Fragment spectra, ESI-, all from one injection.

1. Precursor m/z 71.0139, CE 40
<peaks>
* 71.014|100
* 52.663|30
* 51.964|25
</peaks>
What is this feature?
Composition C3H3O2-; not identified further. Possibly formed in the source. Retention time: 10.8 min.

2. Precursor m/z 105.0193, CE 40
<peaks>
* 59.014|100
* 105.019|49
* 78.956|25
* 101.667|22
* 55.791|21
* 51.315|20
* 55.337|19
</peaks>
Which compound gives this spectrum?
Composition C3H5O4-; not identified further. This scan alone may not settle the call. Retention time: 14.3 min.

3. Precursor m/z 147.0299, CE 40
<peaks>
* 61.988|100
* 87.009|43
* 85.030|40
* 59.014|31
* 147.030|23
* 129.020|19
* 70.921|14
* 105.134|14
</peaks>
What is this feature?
Composition C5H7O5-; not identified further. This scan alone may not settle the call. (p = 0.98). Retention time: 12.2 min.
Peaks:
59.014 = C2H3O2- (loss of C3H4O3)
85.030 = C4H5O2- (loss of CH2O3)
87.009 = C3H3O3- (loss of C2H4O2)
129.020 = C5H5O4- (loss of H2O)
147.030 = precursor

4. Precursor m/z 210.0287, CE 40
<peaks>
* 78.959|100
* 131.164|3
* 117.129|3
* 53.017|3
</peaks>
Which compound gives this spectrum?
Ion C4H9N3O5P-, likely [M-H]- of C4H10N3O5P; structure open. (p = 0.81). Retention time: 12.3 min.
Peaks:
78.959 = O3P-
Ranked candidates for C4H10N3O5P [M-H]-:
Phosphocreatine, CN(CC(=O)O)C(=N)NP(=O)(O)O, p=0.41
3-[[amino-(phosphonoamino)methylidene]amino]propanoic acid, NC(=NCCC(=O)O)NP(=O)(O)O, p=0.03
not listed, p=0.56

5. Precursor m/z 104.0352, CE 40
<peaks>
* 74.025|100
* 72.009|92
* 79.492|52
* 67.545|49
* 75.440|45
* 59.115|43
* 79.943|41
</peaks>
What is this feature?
Ion C3H6NO3-, likely [M-H]- of C3H7NO3; structure open. Much of the strong signal is not assigned to this ion. Retention time: 13.6 min.

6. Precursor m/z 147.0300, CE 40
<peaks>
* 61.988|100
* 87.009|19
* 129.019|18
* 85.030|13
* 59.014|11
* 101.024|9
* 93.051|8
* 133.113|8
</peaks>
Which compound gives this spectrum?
Composition C5H7O5-; not identified further. Much of the strong signal is not assigned to this ion. The spectrum may be mixed. Retention time: 11.4 min.

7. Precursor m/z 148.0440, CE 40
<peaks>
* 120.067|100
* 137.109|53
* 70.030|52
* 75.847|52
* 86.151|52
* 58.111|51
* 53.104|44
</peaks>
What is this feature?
Composition C5H10NO2S-; not identified further. This scan alone may not settle the call. Much of the strong signal is not assigned to this ion. Retention time: 11.6 min.

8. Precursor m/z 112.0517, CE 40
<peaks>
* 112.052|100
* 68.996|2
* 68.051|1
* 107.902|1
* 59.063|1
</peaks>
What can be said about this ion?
Best ion formula, uncertain: C4H6N3O-. Retention time: 13.9 min.

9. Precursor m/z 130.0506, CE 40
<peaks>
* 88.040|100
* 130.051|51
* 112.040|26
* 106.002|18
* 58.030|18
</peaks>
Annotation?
Ion C5H8NO3-, likely [M-H]- of C5H9NO3; structure open. (p = 0.78) The spectrum may be mixed. Retention time: 10.9 min.
Peaks:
58.030 = C2H4NO- (loss of C3H4O2)
88.040 = C3H6NO2- (loss of C2H2O)
112.040 = C5H6NO2- (loss of H2O)
130.051 = precursor
Ranked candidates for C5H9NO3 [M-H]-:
N-acetylalanine, CC(=O)NC(C)C(=O)O, p=0.30
not listed, p=0.70

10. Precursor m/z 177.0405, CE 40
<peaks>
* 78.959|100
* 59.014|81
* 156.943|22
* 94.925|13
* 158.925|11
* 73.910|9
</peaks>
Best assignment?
Best ion formula, uncertain: C6H9O6-. Much of the strong signal is not assigned to this ion. Retention time: 14.2 min.

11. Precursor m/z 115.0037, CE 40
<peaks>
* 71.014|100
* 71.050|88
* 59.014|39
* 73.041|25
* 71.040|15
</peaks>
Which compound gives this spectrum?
Composition C4H3O4-; not identified further. This scan alone may not settle the call. (p = 0.98) The spectrum may be mixed. Retention time: 11.4 min.
Peaks:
59.014 = C2H3O2- (loss of C2O2)
71.014 = C3H3O2- (loss of CO2)

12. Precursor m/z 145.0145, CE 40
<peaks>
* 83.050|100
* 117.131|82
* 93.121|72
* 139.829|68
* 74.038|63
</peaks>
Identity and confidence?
Best ion formula, uncertain: C5H5O5-. This scan alone may not settle the call. Much of the strong signal is not assigned to this ion. Retention time: 13.2 min.

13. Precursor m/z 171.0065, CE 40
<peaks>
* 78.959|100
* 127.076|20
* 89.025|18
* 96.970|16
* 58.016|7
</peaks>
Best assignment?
Best ion formula, uncertain: C3H8O6P-. This scan alone may not settle the call. (p = 0.90) The spectrum may be mixed. Retention time: 11.6 min.
Peaks:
78.959 = O3P- (loss of C3H8O3)
89.025 = C3H5O3- (loss of H3O3P)
96.970 = H2O4P- (loss of C3H6O2)

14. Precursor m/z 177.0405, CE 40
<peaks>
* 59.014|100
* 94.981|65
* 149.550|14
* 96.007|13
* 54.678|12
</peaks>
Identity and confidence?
Best ion formula, uncertain: C6H9O6-. (p = 0.81). Retention time: 10.9 min.
Peaks:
59.014 = C2H3O2-

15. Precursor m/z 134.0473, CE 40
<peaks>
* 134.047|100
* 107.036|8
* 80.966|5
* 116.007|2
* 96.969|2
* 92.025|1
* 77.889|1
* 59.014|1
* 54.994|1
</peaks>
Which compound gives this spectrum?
Composition C5H4N5-; not identified further. Retention time: 13.3 min.

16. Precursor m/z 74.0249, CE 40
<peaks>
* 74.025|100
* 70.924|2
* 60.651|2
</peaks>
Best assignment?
Best ion formula, uncertain: C2H4NO2-. This scan alone may not settle the call. Retention time: 11.3 min.

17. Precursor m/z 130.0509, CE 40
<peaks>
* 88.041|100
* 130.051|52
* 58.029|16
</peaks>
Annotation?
Tentatively N-acetylalanine, CC(=O)NC(C)C(=O)O or a related isomer (C5H9NO3, [M-H]-). Class: Carboxylic acids and derivatives. (p = 0.51) The spectrum may be mixed. Retention time: 12.2 min.
Peaks:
58.029 = C2H4NO- (loss of C3H4O2)
88.041 = C3H6NO2- (loss of C2H2O)
130.051 = precursor
Ranked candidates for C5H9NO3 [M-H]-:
N-acetylalanine, CC(=O)NC(C)C(=O)O, p=0.26
N-Acetyl-beta-alanine, CC(=O)NCCC(=O)O, p=0.17
not listed, p=0.57

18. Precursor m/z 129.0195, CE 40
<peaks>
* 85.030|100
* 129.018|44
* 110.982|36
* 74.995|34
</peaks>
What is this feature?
Ion C5H5O4-, likely [M-H]- of C5H6O4; structure open. (p = 0.82) The spectrum may be mixed. Retention time: 11.6 min.
Peaks:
85.030 = C4H5O2- (loss of CO2)
129.018 = precursor
Ranked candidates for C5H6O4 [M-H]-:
Itaconic acid, C=C(CC(=O)O)C(=O)O, p=0.08
Citraconic acid, CC(=CC(=O)O)C(=O)O, p=0.06
not listed, p=0.86

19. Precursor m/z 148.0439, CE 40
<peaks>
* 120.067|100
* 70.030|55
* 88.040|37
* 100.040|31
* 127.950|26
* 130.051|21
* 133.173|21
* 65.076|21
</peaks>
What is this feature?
Composition C5H10NO2S-; not identified further. This scan alone may not settle the call. Much of the strong signal is not assigned to this ion. Retention time: 11.1 min.

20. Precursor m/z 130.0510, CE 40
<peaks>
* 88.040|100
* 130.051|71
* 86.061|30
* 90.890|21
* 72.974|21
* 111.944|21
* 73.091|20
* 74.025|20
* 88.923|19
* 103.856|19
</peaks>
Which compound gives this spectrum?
Ion C5H8NO3-, likely [M-H]- of C5H9NO3; structure open. (p = 0.86) The spectrum may be mixed. Retention time: 13.6 min.
Peaks:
74.025 = C2H4NO2- (loss of C3H4O)
86.061 = C4H8NO- (loss of CO2)
88.040 = C3H6NO2- (loss of C2H2O)
130.051 = precursor
Ranked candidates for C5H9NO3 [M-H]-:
2-(1-hydroxyethenylamino)propanoic acid, C=C(O)NC(C)C(=O)O, p=0.20
N-Acetyl-beta-alanine, CC(=O)NCCC(=O)O, p=0.13
N-acetylalanine, CC(=O)NC(C)C(=O)O, p=0.09
2-[acetyl(methyl)amino]acetic acid, CC(=O)N(C)CC(=O)O, p=0.03
not listed, p=0.55

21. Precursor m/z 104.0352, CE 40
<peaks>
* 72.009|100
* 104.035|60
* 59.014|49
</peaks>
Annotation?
[M-H]- of C3H7NO3, probably SERINE, NC(CO)C(=O)O. Class: Carboxylic acids and derivatives. This scan alone may not settle the call. (p = 0.83). Retention time: 11.2 min.
Peaks:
59.014 = C2H3O2- acetate or sugar cross-ring ion
72.009 = C2H2NO2- (loss of CH4O)
104.035 = precursor
Ranked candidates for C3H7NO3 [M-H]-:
SERINE, NC(CO)C(=O)O, p=0.83
not listed, p=0.17

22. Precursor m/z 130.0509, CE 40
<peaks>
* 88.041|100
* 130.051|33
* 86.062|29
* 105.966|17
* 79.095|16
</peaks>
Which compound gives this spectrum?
Ion C5H8NO3-, likely [M-H]- of C5H9NO3; structure open. Class: Carboxylic acids and derivatives. (p = 0.88) The spectrum may be mixed. Retention time: 13.0 min.
Peaks:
86.062 = C4H8NO- (loss of CO2)
88.041 = C3H6NO2- (loss of C2H2O)
130.051 = precursor
Ranked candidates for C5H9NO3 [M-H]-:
N-acetylalanine, CC(=O)NC(C)C(=O)O, p=0.36
2-(1-hydroxyethenylamino)propanoic acid, C=C(O)NC(C)C(=O)O, p=0.11
N-Acetyl-beta-alanine, CC(=O)NCCC(=O)O, p=0.10
2-[acetyl(methyl)amino]acetic acid, CC(=O)N(C)CC(=O)O, p=0.07
not listed, p=0.36

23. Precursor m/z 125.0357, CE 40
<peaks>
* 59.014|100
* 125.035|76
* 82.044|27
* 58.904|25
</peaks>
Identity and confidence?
Best ion formula, uncertain: C5H5N2O2-. (p = 0.52). Retention time: 11.5 min.
Peaks:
59.014 = C2H3O2- (loss of C3H2N2)
125.035 = precursor

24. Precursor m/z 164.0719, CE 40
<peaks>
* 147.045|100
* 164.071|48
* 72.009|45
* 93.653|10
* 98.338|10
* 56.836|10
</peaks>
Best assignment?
Tentatively Phenylalanine, NC(Cc1ccccc1)C(=O)O (C9H11NO2, [M-H]-). Class: Carboxylic acids and derivatives. (p = 0.66). Retention time: 10.7 min.
Peaks:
72.009 = C2H2NO2- (loss of C7H8)
147.045 = C9H7O2- (loss of NH3)
164.071 = precursor
Ranked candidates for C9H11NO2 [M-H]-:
Phenylalanine, NC(Cc1ccccc1)C(=O)O, p=0.66
not listed, p=0.34

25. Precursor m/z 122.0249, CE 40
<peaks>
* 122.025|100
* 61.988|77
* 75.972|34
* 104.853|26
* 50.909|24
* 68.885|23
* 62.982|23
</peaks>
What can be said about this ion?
Likely inorganic or metal-containing ion. (p = 0.65). Retention time: 11.3 min.

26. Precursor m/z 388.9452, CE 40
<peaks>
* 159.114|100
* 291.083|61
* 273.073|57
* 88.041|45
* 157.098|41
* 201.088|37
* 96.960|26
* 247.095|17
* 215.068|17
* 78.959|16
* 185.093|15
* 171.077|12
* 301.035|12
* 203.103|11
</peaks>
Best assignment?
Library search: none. Formula: undetermined. Fragments with one fitting formula: 171.077 C7H11N2O3-, 159.114 C7H15N2O2-, 157.098 C7H13N2O2-, 88.041 C3H6NO2-. The spectrum may be mixed. Retention time: 12.6 min.

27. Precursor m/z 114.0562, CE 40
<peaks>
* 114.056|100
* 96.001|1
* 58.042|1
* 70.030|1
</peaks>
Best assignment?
Ion C5H8NO2-, likely [M-H]- of C5H9NO2; structure open. This scan alone may not settle the call. (p = 0.83). Retention time: 12.5 min.
Peaks:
70.030 = C3H4NO- (loss of C2H4O)
114.056 = precursor
Ranked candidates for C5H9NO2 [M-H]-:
N-Allylglycine, C=CCNCC(=O)O, p=0.06
N-hydroxycyclobutanecarboxamide, O=C(NO)C1CCC1, p=0.04
Pleurocybellaziridin, CC1(C)NC1C(=O)O, p=0.04
not listed, p=0.86

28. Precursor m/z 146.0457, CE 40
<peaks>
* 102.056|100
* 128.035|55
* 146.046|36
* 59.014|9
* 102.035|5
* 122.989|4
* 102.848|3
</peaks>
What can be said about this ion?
[M-H]- of C5H9NO4, probably glutamic acid, NC(CCC(=O)O)C(=O)O. Class: Carboxylic acids and derivatives. (p = 0.87). Retention time: 10.7 min.
Peaks:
59.014 = C2H3O2- acetate or sugar cross-ring ion
102.056 = C4H8NO2- (loss of CO2)
128.035 = C5H6NO3- (loss of H2O)
146.046 = precursor
Ranked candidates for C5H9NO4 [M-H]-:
glutamic acid, NC(CCC(=O)O)C(=O)O, p=0.87
not listed, p=0.13

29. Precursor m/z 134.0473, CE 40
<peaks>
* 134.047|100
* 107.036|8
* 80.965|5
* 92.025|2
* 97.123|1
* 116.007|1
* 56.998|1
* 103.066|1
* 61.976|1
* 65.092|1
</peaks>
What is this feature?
Composition C5H4N5-; not identified further. Retention time: 14.3 min.

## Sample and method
Organism or sample type: Homo sapiens
MS platform: Thermo Q Exactive Plus Orbitrap
Study design: Metabolomics of myeloid cells isolated from glioblastoma patients, comparing tumor-infiltrating cells with peripheral blood cells. The study examines the creatine pathway in tumor-associated myeloid cells.
Clinical group: glioblastoma
Material: tumor-infiltrating myeloid cells
This injection: treatment: Tumor; chromatography: HILIC; Water''s Xbridge amide (100 x 3mm, 3.5 um)
Dataset: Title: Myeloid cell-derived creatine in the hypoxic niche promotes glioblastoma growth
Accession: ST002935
